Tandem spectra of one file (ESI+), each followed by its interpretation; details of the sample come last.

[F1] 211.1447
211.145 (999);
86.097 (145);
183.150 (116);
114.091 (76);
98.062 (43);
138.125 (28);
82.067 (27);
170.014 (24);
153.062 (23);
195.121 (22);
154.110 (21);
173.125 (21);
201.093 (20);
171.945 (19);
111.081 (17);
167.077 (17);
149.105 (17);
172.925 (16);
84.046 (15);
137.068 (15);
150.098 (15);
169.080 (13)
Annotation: Tentatively Cyclo(proline-leucine), CC(C)CC1NC(=O)C2CCCN2C1=O or a related isomer (C11H18N2O2, [M+H]+). Likely class: Carboxylic acids and derivatives. Estimated probability 0.52. It comes off at 1.1 min.
Possible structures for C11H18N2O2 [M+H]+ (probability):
Cyclo(proline-leucine), CC(C)CC1NC(=O)C2CCCN2C1=O: 0.32
CCCCC1NC(=O)C2CCCN2C1=O: 0.10
other: 0.58
Peak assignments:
86.097 C5H12N+ (C6H7NO2 lost)
111.081 C7H11O+ (C4H8N2O lost)
114.091 C6H12NO+ (C5H7NO lost)
183.150 C10H19N2O+ (CO lost)
211.145 C11H19N2O2+ precursor

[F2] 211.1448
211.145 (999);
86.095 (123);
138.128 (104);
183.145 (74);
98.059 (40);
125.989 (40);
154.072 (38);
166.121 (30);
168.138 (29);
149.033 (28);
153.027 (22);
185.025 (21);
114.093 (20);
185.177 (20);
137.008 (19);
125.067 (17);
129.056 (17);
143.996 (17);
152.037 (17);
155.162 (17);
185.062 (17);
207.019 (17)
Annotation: Ion formula C11H19N2O2+; adduct and structure open. It comes off at 1.1 min.

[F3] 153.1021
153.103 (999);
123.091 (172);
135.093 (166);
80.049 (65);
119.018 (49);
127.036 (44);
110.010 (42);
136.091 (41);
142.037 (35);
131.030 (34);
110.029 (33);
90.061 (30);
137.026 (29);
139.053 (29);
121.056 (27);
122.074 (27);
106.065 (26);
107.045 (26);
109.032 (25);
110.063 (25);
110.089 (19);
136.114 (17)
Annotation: Ion formula C8H13N2O+; adduct and structure open. It comes off at 1.1 min.

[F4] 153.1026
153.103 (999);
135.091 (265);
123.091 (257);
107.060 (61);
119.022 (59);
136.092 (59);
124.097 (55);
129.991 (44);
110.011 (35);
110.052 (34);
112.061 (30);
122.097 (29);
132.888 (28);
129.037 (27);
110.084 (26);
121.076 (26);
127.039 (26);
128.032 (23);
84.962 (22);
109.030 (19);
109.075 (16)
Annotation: Tentative composition C8H13N2O+. A better scan would help confirm this. Estimated probability 0.90. It comes off at 1.2 min.
Possible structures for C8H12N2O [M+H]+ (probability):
CCc1cncc(CCO)n1 (in silico): 0.04
CCc1cnc(CCO)cn1 (in silico): 0.03
Cc1cnc(CCO)c(C)n1 (in silico): 0.03
other: 0.90
Peak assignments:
107.060 C6H7N2+ (C2H6O lost)
109.075 C6H9N2+ (C2H4O lost)
121.076 C7H9N2+ (CH4O lost)
123.091 C7H11N2+ (CH2O lost)
135.091 C8H11N2+ (H2O lost)
153.103 C8H13N2O+ precursor

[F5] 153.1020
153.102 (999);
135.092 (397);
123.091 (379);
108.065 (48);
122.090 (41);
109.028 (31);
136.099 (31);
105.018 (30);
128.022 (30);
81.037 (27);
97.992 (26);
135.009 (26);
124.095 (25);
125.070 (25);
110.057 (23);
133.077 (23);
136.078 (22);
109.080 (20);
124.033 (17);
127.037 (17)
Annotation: Likely formula C8H12N2O ([M+H]+, ion C8H13N2O+). Likely class: Diazines. A better scan would help confirm this. Estimated probability 0.93. It comes off at 1.2 min.
Possible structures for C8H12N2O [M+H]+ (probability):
2-(3,6-dimethylpyrazin-2-yl)ethanol, Cc1cnc(C)c(CCO)n1: 0.18
Cc1cnc(CCO)c(C)n1 (in silico): 0.05
2-(5,6-dimethylpyrazin-2-yl)ethanol, Cc1ncc(CCO)nc1C: 0.03
other: 0.74
Peak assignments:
123.091 C7H11N2+ (CH2O lost)
125.070 C6H9N2O+ (C2H4 lost)
135.092 C8H11N2+ (H2O lost)
153.102 C8H13N2O+ precursor

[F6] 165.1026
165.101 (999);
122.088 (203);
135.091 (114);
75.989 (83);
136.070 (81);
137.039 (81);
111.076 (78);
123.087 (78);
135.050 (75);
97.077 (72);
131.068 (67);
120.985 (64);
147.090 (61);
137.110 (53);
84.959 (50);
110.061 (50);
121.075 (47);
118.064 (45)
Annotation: Mass differences fit CH2O to 135.091. Fragments with one fitting formula: 121.075 C7H9N2+, 118.064 C8H8N+, 110.061 C6H8NO+. No confident formula. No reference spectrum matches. It comes off at 1.2 min.

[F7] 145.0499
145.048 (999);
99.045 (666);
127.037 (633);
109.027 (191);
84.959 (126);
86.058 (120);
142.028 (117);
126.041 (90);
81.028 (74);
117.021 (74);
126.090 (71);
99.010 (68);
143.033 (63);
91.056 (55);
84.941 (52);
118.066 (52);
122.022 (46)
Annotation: Ion formula C6H9O4+; adduct and structure open. It comes off at 1.2 min.

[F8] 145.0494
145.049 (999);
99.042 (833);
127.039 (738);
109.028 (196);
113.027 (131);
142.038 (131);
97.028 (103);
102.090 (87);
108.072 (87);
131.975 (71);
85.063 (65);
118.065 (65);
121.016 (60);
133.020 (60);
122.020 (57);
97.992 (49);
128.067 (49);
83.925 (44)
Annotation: Ion formula C6H9O4+; adduct and structure open. It comes off at 1.2 min.

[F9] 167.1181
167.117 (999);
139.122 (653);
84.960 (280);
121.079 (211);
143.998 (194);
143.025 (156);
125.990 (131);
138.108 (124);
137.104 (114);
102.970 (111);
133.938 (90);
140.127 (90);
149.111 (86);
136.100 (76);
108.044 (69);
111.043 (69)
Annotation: Tentative composition C9H15N2O+. It comes off at 1.2 min.

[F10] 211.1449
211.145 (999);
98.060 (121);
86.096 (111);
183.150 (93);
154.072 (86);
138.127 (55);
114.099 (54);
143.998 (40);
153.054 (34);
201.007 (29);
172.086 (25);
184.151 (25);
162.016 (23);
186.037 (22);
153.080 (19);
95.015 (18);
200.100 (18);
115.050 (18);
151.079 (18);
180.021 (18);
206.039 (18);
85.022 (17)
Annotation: Tentatively Cyclo(proline-leucine), CC(C)CC1NC(=O)C2CCCN2C1=O or a related isomer (C11H18N2O2, [M+H]+). Likely class: Carboxylic acids and derivatives. Estimated probability 0.52. It comes off at 1.3 min.
Possible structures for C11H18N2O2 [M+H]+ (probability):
Cyclo(proline-leucine), CC(C)CC1NC(=O)C2CCCN2C1=O: 0.32
other: 0.68
Peak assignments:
86.096 C5H12N+ (C6H7NO2 lost)
98.060 C5H8NO+ (C6H11NO lost)
115.050 C4H7N2O2+ (C7H12 lost)
138.127 C9H16N+ (C2H3NO2 lost)
154.072 C7H10N2O2+•
183.150 C10H19N2O+ (CO lost)
211.145 C11H19N2O2+ precursor

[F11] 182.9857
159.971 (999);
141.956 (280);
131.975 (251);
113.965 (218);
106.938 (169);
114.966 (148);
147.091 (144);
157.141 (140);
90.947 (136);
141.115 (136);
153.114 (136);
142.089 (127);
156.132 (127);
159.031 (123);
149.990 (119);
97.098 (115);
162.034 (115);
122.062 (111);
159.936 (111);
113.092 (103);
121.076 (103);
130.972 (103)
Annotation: Likely inorganic or metal-containing ion. A better scan would help confirm this. Estimated probability 0.71. It comes off at 1.4 min.

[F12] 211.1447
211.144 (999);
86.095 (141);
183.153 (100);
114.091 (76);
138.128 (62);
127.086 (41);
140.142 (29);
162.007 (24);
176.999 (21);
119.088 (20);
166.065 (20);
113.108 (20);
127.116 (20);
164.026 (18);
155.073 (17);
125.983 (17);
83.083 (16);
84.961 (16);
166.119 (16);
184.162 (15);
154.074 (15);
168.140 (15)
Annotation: Tentatively Cyclo(proline-leucine), CC(C)CC1NC(=O)C2CCCN2C1=O or a related isomer (C11H18N2O2, [M+H]+). Likely class: Carboxylic acids and derivatives. Estimated probability 0.56. It comes off at 1.5 min.
Possible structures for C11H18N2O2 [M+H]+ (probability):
Cyclo(proline-leucine), CC(C)CC1NC(=O)C2CCCN2C1=O: 0.56
CCCCC1NC(=O)C2CCCN2C1=O: 0.06
other: 0.38
Peak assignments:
86.095 C5H12N+ (C6H7NO2 lost)
113.108 C6H13N2+ (C5H6O2 lost)
114.091 C6H12NO+ (C5H7NO lost)
127.086 C6H11N2O+ (C5H8O lost)
138.128 C9H16N+ (C2H3NO2 lost)
140.142 C9H18N+ (C2HNO2 lost)
154.074 C7H10N2O2+•
211.144 C11H19N2O2+ precursor

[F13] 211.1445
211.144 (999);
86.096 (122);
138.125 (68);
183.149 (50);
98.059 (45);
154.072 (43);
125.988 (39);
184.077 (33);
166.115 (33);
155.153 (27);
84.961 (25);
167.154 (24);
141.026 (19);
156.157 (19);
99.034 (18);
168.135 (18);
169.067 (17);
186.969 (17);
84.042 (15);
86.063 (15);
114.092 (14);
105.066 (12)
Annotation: Tentatively Cyclo(proline-leucine), CC(C)CC1NC(=O)C2CCCN2C1=O or a related isomer (C11H18N2O2, [M+H]+). It comes off at 1.5 min.

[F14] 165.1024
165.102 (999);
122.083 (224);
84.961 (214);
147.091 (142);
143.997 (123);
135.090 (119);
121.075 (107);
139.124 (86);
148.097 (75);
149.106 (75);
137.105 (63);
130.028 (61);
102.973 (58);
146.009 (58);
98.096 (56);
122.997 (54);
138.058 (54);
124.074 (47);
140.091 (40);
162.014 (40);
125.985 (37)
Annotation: Likely formula C9H12N2O ([M+H]+, ion C9H13N2O+). It comes off at 1.5 min.

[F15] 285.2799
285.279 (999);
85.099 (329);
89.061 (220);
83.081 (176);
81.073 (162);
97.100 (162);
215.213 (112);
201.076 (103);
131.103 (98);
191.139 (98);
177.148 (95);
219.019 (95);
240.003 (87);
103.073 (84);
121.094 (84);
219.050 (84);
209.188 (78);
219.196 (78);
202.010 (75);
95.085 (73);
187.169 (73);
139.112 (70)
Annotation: Tentative composition C18H37O2+. It comes off at 1.6 min.

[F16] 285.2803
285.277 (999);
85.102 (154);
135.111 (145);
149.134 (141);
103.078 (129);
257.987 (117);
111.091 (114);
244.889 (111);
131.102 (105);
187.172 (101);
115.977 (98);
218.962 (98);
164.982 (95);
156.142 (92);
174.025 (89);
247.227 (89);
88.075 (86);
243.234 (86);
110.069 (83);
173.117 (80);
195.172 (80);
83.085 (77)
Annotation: Tentative composition C18H37O2+. A better scan would help confirm this. It comes off at 1.6 min.

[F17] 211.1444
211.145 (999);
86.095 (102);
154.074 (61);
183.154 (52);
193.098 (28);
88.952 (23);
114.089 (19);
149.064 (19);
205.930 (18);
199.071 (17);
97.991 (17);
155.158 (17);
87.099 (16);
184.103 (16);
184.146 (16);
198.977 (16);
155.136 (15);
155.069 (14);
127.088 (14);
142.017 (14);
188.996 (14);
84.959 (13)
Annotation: Tentatively Cyclo(proline-leucine), CC(C)CC1NC(=O)C2CCCN2C1=O or a related isomer (C11H18N2O2, [M+H]+). It comes off at 1.6 min.

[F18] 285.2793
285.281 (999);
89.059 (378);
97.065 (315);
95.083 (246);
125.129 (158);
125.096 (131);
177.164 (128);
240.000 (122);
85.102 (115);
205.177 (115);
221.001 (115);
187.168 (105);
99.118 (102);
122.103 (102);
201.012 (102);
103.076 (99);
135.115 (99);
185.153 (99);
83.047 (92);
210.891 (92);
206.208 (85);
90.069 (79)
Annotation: Fragments with one fitting formula: 103.076 C5H11O2+, 99.118 C7H15+, 89.059 C4H9O2+, 85.102 C6H13+. Often a marker: 89.059 (polyethylene glycol unit); isomers are possible. No confident formula. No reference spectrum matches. It comes off at 1.6 min.

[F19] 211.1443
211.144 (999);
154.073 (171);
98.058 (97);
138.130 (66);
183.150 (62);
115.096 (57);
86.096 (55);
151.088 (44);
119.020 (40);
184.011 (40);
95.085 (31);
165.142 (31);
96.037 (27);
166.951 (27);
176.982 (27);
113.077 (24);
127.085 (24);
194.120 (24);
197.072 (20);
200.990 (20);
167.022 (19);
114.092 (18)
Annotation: Tentatively Cyclo(proline-leucine), CC(C)CC1NC(=O)C2CCCN2C1=O or a related isomer (C11H18N2O2, [M+H]+). It comes off at 1.7 min.

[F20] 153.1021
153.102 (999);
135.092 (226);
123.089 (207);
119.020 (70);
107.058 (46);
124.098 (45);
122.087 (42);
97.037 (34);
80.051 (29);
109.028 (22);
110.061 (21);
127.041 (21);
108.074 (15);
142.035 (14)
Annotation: Ion formula C8H13N2O+; adduct and structure open. A better scan would help confirm this. It comes off at 1.7 min.

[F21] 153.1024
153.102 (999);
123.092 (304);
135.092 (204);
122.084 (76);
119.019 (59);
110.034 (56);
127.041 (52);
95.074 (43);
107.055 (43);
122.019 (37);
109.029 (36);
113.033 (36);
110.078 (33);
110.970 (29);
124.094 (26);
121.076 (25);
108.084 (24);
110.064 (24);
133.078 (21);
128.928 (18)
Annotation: Tentative composition C8H13N2O+. A better scan would help confirm this. Estimated probability 0.89. It comes off at 1.7 min.
Possible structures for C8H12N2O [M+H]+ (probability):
CCc1cncc(CCO)n1 (in silico): 0.04
Cc1cnc(CCO)c(C)n1 (in silico): 0.03
CCc1cnc(CCO)cn1 (in silico): 0.03
other: 0.90
Peak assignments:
121.076 C7H9N2+ (CH4O lost)
122.084 C7H10N2+•
123.092 C7H11N2+ (CH2O lost)
135.092 C8H11N2+ (H2O lost)
153.102 C8H13N2O+ precursor

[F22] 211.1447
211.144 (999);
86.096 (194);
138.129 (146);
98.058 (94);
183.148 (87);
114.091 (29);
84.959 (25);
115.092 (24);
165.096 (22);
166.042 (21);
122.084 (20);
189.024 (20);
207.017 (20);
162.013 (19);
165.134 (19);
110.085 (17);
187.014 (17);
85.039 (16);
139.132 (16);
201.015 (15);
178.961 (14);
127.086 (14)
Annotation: Likely formula C11H18N2O2 ([M+H]+, ion C11H19N2O2+). It comes off at 1.7 min.

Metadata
Instrument: maXis
Method: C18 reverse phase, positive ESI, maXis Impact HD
Run type: blank
Study: HMP cultures full set
Keywords: bacteria, cultures, gut
